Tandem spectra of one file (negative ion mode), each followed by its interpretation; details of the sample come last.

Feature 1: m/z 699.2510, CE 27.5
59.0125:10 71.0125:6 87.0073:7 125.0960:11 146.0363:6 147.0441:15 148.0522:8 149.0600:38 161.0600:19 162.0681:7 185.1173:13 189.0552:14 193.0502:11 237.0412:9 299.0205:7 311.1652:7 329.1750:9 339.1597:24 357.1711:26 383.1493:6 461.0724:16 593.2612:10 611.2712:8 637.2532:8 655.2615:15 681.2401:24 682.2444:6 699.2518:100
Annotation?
Tentative composition C32H43O17-.
Peak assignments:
699.2518: C32H43O17- (precursor)
681.2401: C32H41O16- loss of H2O
655.2615: C31H43O15- loss of CO2
611.2712: C30H43O13- loss of C2O4
593.2612: C30H41O12-
383.1493: C22H23O6-
357.1711: C21H25O5-
339.1597: C21H23O4-
329.1750: C20H25O4-
311.1652: C20H23O3-
237.0412: C11H9O6-
193.0502: C10H9O4-
189.0552: C11H9O3-
185.1173: C10H17O3-
162.0681: C10H10O2-•
161.0600: C10H9O2-
149.0600: C9H9O2-
148.0522: C9H8O2-•
146.0363: C9H6O2-•

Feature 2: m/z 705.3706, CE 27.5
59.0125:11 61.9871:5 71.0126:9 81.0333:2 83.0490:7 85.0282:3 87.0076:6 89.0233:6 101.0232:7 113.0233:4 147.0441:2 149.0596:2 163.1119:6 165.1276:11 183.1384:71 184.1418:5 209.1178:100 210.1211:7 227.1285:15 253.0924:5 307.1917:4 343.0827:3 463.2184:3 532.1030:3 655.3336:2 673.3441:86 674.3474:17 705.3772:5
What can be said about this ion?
Likely formula C34H58O15 ([M-H]-, ion C34H57O15-).
Peak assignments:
705.3772: C34H57O15- (precursor)
673.3441: C33H53O14- loss of CH4O
253.0924: C9H17O8-
227.1285: C12H19O4-
209.1178: C12H17O3-
183.1384: C11H19O2-
165.1276: C11H17O-
163.1119: C11H15O-

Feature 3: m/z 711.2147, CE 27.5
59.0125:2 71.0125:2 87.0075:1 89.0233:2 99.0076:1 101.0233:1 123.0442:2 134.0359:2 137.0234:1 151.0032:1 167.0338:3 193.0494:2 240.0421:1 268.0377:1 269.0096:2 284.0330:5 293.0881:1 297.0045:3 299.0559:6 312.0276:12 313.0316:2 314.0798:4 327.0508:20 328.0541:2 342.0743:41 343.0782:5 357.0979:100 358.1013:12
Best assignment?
Likely formula C31H38O16 ([M+HCOO]-, ion C32H39O18-).
Peak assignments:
357.0979: C19H17O7-
342.0743: C18H14O7-•
327.0508: C17H11O7-
299.0559: C16H11O6-

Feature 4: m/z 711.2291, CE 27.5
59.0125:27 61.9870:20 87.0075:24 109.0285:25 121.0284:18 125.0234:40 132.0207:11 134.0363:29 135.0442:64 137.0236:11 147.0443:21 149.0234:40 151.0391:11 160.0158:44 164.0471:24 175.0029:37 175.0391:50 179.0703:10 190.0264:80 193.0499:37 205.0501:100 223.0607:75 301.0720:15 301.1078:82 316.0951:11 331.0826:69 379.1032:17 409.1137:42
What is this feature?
Tentative composition C36H39O15-.
Peak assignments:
409.1137: C19H21O10-
379.1032: C18H19O9-
331.0826: C17H15O7-
316.0951: C17H16O6-•
301.1078: C17H17O5-
301.0720: C16H13O6-
223.0607: C11H11O5-
205.0501: C11H9O4-
193.0499: C10H9O4-
190.0264: C10H6O4-•
179.0703: C10H11O3-
175.0391: C10H7O3-
164.0471: C9H8O3-•
151.0391: C8H7O3-
149.0234: C8H5O3-
147.0443: C9H7O2-
137.0236: C7H5O3-
135.0442: C8H7O2-
134.0363: C8H6O2-•
125.0234: C6H5O3-

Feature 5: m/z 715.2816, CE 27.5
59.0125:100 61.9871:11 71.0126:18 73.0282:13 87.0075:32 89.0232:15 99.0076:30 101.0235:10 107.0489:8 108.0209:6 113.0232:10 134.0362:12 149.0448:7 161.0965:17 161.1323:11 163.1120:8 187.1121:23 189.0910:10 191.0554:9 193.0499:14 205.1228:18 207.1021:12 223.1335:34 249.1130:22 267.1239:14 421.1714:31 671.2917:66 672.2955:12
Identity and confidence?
Tentative composition C33H47O17-.

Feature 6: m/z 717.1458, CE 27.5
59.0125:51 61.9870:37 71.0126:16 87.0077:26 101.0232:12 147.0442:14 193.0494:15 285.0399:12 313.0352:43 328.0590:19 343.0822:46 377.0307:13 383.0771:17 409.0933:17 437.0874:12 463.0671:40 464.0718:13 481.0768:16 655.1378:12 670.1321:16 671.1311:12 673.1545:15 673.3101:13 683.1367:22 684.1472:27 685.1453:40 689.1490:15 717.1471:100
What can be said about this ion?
Tentative composition C36H29O16-.

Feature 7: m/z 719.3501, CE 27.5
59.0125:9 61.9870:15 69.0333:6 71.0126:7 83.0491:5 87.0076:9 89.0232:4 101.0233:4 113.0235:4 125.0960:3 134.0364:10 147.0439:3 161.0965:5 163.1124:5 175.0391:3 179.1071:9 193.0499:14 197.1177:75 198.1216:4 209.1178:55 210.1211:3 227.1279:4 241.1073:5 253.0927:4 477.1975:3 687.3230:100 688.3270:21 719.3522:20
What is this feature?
Tentative composition C34H55O16-.
Peak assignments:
719.3522: C34H55O16- (precursor)
687.3230: C33H51O15- loss of CH4O
241.1073: C12H17O5-
227.1279: C12H19O4-
209.1178: C12H17O3-
197.1177: C11H17O3-
193.0499: C10H9O4-
179.1071: C11H15O2-
163.1124: C11H15O-
161.0965: C11H13O-
134.0364: C8H6O2-•
113.0235: C5H5O3-

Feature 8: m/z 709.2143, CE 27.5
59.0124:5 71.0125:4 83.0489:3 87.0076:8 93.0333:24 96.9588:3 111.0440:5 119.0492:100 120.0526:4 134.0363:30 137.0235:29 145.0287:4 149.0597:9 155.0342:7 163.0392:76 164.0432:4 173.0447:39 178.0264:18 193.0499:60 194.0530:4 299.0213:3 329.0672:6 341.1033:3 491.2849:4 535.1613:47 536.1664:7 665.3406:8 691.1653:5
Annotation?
Formula candidates: C27H42N4O14PS- 0.09. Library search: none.

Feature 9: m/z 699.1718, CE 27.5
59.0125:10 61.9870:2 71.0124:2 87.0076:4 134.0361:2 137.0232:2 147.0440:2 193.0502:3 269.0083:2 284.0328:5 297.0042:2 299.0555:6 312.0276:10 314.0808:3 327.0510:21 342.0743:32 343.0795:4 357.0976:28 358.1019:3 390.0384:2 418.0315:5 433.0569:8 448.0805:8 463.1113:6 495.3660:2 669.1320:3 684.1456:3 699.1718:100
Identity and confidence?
Likely formula C37H32O14 ([M-H]-, ion C37H31O14-).
Structure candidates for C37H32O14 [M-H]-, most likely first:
Methylenebissantin, COc1ccc(-c2oc3c(Cc4c(O)c(OC)c(O)c5c(=O)c(OC)c(-c6ccc(OC)cc6)oc45)c(O)c(OC)c(O)c3c(=O)c2OC)cc1: 0.33
none of these: 0.67
Peak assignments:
699.1718: C37H31O14- (precursor)
448.0805: C24H16O9-•
433.0569: C23H13O9-
357.0976: C19H17O7-
342.0743: C18H14O7-•
327.0510: C17H11O7-
299.0555: C16H11O6-
284.0328: C15H8O6-•
193.0502: C10H9O4-

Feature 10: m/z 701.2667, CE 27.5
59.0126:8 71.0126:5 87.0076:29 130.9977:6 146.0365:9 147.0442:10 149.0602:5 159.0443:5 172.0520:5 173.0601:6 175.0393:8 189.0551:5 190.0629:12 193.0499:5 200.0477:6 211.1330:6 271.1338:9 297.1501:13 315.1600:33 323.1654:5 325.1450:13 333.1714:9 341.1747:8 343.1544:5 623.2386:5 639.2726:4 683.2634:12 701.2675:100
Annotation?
Formula candidates: C33H41N4O13- 0.08. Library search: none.

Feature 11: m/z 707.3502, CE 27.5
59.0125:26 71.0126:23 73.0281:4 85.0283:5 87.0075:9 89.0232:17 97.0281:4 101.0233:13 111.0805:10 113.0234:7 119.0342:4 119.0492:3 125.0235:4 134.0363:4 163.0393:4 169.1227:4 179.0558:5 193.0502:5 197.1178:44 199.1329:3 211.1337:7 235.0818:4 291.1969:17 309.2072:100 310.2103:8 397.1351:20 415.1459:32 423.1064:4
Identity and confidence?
Tentative composition C33H55O16-.
Peak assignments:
415.1459: C15H27O13-
397.1351: C15H25O12-
309.2072: C18H29O4-
291.1969: C18H27O3-
211.1337: C12H19O3-
197.1178: C11H17O3-
193.0502: C10H9O4-
179.0558: C6H11O6-
169.1227: C10H17O2-
163.0393: C9H7O3-

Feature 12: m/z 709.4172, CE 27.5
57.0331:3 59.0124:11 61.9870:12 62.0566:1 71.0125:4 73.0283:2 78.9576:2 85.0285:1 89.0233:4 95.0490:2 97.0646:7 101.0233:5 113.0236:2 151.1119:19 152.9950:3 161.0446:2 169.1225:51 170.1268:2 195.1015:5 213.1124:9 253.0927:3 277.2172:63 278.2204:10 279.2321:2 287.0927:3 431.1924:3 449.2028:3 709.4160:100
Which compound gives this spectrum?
Formula candidates: C39H57N4O8- 0.09. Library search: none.

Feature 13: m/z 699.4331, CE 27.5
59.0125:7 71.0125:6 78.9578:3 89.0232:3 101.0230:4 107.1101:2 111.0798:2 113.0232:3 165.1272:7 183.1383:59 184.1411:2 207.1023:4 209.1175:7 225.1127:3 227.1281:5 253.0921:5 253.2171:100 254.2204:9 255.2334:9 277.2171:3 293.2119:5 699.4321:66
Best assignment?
Formula candidates: C38H59N4O8- 0.15. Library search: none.

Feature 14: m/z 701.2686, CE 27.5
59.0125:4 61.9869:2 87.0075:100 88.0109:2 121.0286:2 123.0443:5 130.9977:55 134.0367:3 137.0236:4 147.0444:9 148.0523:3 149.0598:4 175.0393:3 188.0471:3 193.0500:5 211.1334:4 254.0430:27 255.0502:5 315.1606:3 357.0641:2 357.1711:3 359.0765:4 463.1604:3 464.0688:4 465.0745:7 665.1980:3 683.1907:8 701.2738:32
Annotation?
Formula: undetermined. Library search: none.

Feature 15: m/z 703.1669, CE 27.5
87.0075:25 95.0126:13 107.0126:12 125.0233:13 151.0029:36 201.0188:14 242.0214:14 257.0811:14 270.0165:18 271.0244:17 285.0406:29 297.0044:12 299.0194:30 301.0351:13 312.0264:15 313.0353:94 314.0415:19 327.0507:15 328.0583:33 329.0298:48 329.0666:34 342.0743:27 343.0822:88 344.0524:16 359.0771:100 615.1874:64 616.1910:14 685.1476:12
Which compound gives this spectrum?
Tentative composition C36H31O15-.
Peak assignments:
615.1874: C34H31O11- loss of C2O4
359.0771: C18H15O8-
344.0524: C17H12O8-•
343.0822: C18H15O7-
342.0743: C18H14O7-•
329.0666: C17H13O7-
329.0298: C16H9O8-
328.0583: C17H12O7-•
327.0507: C17H11O7-
313.0353: C16H9O7-
301.0351: C15H9O7-
285.0406: C15H9O6-
257.0811: C15H13O4-

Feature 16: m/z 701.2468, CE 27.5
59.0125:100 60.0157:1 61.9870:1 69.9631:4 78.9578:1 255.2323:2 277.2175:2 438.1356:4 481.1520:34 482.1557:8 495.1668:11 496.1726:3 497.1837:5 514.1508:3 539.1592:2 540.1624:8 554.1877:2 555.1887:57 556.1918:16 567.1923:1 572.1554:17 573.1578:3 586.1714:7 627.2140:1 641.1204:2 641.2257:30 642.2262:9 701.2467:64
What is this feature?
Neutral losses: C2H4O2 to 641.2257, C6H10O4 to 555.1887. Formula: undetermined. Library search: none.

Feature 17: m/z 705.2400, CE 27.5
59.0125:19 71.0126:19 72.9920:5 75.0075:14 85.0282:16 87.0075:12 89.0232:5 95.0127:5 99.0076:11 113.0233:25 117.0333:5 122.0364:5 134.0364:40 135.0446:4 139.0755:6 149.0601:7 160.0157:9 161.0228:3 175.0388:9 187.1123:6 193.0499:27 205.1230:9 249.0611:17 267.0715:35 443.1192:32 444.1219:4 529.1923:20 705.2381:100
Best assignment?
Formula candidates: C35H37N4O12- 0.08. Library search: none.

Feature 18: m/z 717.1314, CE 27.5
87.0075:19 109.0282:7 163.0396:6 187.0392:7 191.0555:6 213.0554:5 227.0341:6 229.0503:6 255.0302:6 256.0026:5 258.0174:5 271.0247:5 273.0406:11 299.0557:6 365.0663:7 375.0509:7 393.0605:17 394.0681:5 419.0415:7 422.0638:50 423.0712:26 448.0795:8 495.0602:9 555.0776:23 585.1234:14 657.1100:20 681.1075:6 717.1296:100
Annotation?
Neutral losses: C2H4O2 to 657.1100, C6H10O5 to 555.0776. Formula: undetermined. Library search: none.

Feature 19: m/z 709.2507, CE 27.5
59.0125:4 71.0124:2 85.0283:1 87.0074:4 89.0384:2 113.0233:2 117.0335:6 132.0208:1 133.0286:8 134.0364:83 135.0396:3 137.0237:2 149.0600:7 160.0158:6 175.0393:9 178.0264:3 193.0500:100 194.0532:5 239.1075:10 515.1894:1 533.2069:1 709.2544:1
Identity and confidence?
Tentative composition C37H41O14-.
Peak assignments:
709.2544: C37H41O14- (precursor)
239.1075: C16H15O2-
193.0500: C10H9O4-
175.0393: C10H7O3-
149.0600: C9H9O2-
134.0364: C8H6O2-•
133.0286: C8H5O2-
